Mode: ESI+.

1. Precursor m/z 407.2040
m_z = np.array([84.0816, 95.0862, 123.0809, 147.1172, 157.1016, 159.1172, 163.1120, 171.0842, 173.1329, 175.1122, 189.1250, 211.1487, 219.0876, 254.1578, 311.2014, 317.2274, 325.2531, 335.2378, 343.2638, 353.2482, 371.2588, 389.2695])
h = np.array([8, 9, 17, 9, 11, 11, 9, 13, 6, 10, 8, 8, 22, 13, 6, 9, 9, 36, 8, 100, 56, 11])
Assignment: Fragments with one fitting formula: 159.1172 C12H15+, 157.1016 C12H13+, 147.1172 C11H15+, 95.0862 C7H11+, 84.0816 C5H10N+. Eluted at 770 s.

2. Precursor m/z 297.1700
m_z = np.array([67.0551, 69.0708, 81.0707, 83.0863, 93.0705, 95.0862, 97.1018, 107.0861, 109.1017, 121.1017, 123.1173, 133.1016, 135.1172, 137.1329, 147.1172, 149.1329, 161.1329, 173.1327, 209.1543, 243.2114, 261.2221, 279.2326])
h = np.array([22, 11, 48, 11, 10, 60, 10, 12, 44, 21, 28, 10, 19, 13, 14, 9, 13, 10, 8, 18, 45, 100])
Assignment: The ion is C16H25O5+. This ion alone may not settle the call. Eluted at 771 s.

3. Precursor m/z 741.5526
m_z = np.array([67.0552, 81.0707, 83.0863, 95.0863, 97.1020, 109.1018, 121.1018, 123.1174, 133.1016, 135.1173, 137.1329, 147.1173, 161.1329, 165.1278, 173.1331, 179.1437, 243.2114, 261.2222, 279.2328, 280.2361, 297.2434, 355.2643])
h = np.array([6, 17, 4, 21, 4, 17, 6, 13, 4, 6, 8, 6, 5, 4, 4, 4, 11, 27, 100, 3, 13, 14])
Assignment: Peaks explained: 279.2328 C18H31O2+, 261.2222 C18H29O+. Tentative composition C42H77O10+. Eluted at 772 s.

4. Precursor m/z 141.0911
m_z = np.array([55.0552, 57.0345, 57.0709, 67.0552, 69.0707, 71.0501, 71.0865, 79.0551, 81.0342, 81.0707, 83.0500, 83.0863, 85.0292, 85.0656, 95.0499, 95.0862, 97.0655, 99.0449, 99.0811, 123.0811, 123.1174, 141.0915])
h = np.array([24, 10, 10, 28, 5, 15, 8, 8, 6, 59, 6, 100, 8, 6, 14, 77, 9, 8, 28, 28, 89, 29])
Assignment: Likely formula C8H12O2 ([M+H]+, ion C8H13O2+). Eluted at 773 s.

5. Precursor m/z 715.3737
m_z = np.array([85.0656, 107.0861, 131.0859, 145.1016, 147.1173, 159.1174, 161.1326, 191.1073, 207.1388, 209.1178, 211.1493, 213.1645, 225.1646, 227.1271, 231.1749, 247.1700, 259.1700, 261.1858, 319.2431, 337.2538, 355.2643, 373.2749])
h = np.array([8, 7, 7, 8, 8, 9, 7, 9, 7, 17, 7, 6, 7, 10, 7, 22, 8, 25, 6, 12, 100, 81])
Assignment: Ranked ion formulas (unconfirmed): C32H59O17+, score 0.23. Fragments with one fitting formula: 159.1174 C12H15+, 147.1173 C11H15+, 145.1016 C11H13+, 131.0859 C10H11+, 85.0656 C5H9O+. Eluted at 773 s.

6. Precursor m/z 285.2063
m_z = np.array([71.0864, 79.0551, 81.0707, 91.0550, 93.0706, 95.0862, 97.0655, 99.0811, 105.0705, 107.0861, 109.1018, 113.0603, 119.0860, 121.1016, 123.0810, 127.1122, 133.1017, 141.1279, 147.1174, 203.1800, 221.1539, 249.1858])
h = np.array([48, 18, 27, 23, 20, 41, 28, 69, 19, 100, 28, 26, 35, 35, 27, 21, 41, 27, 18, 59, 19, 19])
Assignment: Likely formula C16H28O4 ([M+H]+, ion C16H29O4+). Eluted at 773 s.

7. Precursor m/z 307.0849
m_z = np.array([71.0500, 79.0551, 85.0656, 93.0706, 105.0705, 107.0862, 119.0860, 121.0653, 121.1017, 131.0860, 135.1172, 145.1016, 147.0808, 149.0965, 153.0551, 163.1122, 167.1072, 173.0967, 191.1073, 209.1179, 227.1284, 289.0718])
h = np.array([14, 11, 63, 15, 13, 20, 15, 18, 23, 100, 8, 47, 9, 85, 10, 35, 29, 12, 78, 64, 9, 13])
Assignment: Main product ions: 149.0965 C10H13O+, 131.0860 C10H11+. Tentative composition C12H19O7S+. Eluted at 774 s.
Chance of each structure for C12H18O7S [M+H]+: Sulfo jasmonate, O=C(O)CC1CCC(=O)C1CC=CCCOS(=O)(=O)O, p=24%; CC(C=CCC1C(=O)CCC1CC(=O)O)OS(=O)(=O)O, p=6%; other, p=70%

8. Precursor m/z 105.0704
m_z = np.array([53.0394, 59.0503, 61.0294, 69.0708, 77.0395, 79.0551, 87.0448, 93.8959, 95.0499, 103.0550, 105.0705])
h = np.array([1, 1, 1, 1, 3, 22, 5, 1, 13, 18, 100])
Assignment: Fragment formulas: 79.0551 C6H7+, 77.0395 C6H5+, 53.0394 C4H5+. The ion is C8H9+. Possibly formed in the source. Eluted at 774 s.

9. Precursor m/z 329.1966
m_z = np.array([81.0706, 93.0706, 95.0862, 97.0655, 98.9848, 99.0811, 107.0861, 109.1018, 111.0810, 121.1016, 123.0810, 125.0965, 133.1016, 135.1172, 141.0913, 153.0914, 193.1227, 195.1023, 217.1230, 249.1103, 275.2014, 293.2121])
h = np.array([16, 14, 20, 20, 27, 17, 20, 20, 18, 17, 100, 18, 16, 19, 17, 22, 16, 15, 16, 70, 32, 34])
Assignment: Likely formula C17H28O6 ([M+H]+, ion C17H29O6+). A better scan would help confirm this. Eluted at 775 s.

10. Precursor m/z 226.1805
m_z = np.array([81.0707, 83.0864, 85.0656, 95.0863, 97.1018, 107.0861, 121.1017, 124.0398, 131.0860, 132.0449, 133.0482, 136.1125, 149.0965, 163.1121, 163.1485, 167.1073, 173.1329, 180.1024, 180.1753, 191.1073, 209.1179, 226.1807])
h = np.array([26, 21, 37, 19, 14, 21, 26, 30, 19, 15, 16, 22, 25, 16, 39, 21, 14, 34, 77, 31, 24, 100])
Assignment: Likely formula C13H23NO2 ([M+H]+, ion C13H24NO2+). Eluted at 775 s.

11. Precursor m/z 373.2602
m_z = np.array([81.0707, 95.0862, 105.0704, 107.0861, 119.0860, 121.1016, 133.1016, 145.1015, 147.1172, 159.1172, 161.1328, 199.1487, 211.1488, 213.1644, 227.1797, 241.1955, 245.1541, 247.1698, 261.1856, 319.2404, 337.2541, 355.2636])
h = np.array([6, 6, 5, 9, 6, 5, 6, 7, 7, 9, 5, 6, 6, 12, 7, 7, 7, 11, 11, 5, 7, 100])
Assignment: The ion is C20H37O6+. This ion alone may not settle the call. Some main peaks are unassigned, so the spectrum may be mixed. Eluted at 776 s.

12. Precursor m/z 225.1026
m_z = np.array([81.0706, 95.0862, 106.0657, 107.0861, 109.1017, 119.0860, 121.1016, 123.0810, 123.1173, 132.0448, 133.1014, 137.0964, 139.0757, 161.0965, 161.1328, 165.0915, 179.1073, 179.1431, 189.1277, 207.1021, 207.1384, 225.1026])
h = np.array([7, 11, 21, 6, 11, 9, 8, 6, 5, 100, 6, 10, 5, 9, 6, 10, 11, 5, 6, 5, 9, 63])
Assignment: Tentative composition C14H13N2O+. Eluted at 776 s.

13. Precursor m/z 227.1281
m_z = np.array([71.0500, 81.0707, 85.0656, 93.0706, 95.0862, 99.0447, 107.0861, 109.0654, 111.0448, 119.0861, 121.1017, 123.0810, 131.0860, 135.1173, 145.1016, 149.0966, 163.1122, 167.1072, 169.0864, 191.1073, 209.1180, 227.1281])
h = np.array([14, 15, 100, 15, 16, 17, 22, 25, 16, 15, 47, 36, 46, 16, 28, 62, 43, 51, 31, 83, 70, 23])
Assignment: [M+H]+ of C12H18O4; probably 12-hydroxyjasmonic acid, O=C(O)CC1CCC(=O)C1CC=CCCO or a near isomer. Eluted at 776 s.
Chance of each structure for C12H18O4 [M+H]+: 12-hydroxyjasmonic acid, O=C(O)CC1CCC(=O)C1CC=CCCO, p=42%; 5-[2-(5-acetyloxolan-2-yl)ethyl]oxolan-2-one, CC(=O)C1CCC(CCC2CCC(=O)O2)O1, p=3%; other, p=55%

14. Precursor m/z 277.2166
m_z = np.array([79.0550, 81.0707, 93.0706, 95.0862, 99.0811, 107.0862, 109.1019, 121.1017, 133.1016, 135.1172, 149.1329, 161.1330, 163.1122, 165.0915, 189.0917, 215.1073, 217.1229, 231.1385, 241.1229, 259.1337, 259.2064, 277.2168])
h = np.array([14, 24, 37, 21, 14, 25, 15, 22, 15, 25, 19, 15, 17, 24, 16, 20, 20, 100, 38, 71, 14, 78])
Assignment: Peaks explained: 135.1172 C10H15+, 107.0862 C8H11+, 93.0706 C7H9+, 81.0707 C6H9+. The ion is C18H29O2+. Eluted at 777 s.

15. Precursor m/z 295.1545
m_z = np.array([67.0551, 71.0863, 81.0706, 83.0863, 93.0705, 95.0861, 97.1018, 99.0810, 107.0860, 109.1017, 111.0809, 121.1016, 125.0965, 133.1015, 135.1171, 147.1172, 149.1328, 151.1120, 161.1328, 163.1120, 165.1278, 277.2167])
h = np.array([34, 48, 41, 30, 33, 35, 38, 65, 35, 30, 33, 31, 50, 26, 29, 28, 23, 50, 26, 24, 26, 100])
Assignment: Assigned ions: 151.1120 C10H15O+, 125.0965 C8H13O+, 99.0810 C6H11O+. Likely formula C16H22O5 ([M+H]+, ion C16H23O5+). Eluted at 777 s.

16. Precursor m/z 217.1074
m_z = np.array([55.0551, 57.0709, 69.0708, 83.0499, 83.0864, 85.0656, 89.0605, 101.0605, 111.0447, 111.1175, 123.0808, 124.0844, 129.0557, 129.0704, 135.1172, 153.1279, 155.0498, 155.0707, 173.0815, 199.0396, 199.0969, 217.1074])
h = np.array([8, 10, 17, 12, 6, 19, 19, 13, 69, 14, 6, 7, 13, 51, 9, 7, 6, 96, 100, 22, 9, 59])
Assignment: Assigned ions: 173.0815 C8H13O4+, 155.0707 C8H11O3+, 111.0447 C6H7O2+, 89.0605 C4H9O2+. Likely formula C10H16O5 ([M+H]+, ion C10H17O5+). Eluted at 780 s.
Chance of each structure: Lactone G (AA-DEG), O=C1CCCCC(=O)OCCOCCO1 as [M+H]+, p=30%; bis(2-hydroxyethyl) hexanedioate, O=C(CCCCC(=O)OCCO)OCCO as [M+H-H2O]+, p=10%; 6-[2-(2-hydroxyethoxy)ethoxy]-6-oxohexanoic acid, O=C(O)CCCCC(=O)OCCOCCO as [M+H-H2O]+, p=9%; other, p=51%

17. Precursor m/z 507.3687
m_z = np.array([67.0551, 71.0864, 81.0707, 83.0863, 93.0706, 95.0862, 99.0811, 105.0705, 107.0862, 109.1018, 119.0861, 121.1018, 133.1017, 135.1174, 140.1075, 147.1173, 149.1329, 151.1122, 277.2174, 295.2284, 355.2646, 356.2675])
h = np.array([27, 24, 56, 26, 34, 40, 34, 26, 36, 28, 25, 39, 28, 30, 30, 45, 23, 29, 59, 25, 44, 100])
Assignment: Likely formula C30H50O6 ([M+H]+, ion C30H51O6+). Eluted at 780 s.

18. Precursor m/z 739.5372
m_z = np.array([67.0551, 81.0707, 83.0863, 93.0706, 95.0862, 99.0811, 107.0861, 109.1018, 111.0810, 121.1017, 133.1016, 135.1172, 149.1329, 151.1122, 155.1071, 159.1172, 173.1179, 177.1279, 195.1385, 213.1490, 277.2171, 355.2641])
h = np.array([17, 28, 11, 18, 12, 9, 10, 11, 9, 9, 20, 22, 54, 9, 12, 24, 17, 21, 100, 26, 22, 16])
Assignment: Ranked ion formulas (unconfirmed): C42H75O10+, score 0.68. Top candidate: [M+H]+ of C42H74O10. Fragments with one fitting formula: 159.1172 C12H15+, 149.1329 C11H17+, 135.1172 C10H15+, 133.1016 C10H13+, 81.0707 C6H9+. Eluted at 780 s.

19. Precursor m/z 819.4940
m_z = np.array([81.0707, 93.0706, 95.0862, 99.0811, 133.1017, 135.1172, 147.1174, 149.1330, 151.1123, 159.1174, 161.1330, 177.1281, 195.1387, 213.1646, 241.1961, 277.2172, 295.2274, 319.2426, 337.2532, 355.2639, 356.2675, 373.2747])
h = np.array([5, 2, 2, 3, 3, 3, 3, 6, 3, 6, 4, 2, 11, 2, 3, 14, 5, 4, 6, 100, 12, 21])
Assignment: Fragments with one fitting formula: 159.1174 C12H15+, 149.1330 C11H17+. Eluted at 781 s.

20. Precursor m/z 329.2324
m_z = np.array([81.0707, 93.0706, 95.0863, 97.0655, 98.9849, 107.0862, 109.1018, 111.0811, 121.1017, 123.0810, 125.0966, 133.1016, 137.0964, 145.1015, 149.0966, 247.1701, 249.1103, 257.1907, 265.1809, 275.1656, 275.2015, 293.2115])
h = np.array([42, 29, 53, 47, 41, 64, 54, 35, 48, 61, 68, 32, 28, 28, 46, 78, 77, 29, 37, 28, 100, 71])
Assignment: Tentative composition C18H33O5+. Eluted at 781 s.

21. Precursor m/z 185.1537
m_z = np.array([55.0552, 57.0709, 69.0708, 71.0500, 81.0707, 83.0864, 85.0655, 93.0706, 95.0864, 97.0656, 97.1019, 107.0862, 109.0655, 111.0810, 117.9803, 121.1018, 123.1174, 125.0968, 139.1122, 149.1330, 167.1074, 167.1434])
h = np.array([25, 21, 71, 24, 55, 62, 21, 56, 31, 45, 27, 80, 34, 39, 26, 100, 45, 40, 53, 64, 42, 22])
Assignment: Main product ions: 149.1330 C11H17+, 121.1018 C9H13+, 107.0862 C8H11+, 93.0706 C7H9+, 83.0864 C6H11+, 69.0708 C5H9+. [M+H]+ of C11H20O2; a weak lead is delta-Undecalactone, CCCCCCC1CCCC(=O)O1 or something close to it. Eluted at 781 s.
Chance of each structure for C11H20O2 [M+H]+: delta-Undecalactone, CCCCCCC1CCCC(=O)O1, p=25%; CCCCCCC1(C)CCC(=O)O1, p=4%; other, p=71%

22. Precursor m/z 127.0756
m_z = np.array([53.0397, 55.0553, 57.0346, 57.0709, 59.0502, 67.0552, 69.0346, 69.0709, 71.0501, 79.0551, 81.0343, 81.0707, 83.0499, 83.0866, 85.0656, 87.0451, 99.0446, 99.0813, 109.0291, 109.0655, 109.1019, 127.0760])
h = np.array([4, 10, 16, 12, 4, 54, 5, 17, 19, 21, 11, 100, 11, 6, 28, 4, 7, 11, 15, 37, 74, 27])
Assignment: Likely formula C7H10O2 ([M+H]+, ion C7H11O2+). Eluted at 782 s.

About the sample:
Sample origin: Mus musculus
Acquired on: Q-Exactive
Study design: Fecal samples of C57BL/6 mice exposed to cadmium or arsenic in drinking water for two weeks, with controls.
Material: feces
Medium: drinking water
Strain: C57BL/6
Method: nanoLC Q-Exactive positive DDA
Time: 2 weeks exposure
Title: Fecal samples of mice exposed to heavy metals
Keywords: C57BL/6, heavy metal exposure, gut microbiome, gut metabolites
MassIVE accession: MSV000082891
